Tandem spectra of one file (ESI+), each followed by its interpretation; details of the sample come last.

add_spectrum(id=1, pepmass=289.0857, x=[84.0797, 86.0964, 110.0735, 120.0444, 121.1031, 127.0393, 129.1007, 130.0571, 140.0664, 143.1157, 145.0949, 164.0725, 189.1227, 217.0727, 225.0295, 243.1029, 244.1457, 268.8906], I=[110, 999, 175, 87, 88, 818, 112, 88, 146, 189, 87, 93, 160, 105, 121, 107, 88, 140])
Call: Small ions: 127.0393 C6H7O3+, 86.0964 C5H12N+. Possible markers: 86.0964 (leucine or isoleucine immonium). RT 1.3 min.

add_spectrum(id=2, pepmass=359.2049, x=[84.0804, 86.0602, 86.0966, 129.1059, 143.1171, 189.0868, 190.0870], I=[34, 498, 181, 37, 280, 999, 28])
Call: Small ions: 86.0966 C5H12N+, 86.0602 C4H8NO+. Possible markers: 86.0966 (leucine or isoleucine immonium). RT 1.6 min.

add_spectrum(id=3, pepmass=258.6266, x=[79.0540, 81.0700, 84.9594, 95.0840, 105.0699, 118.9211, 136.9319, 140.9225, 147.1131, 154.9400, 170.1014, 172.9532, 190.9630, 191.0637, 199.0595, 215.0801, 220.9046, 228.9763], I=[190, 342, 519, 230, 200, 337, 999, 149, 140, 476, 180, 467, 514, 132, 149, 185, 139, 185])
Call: No annotation. RT 5.9 min.

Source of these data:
Mass spectrometer: maXis
Study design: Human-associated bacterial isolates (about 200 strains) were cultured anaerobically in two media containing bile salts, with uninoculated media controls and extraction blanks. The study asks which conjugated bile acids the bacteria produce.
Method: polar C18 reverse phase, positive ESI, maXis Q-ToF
Time: 72 h anaerobic incubation
Run type: medium control
Extract: methanol
Title: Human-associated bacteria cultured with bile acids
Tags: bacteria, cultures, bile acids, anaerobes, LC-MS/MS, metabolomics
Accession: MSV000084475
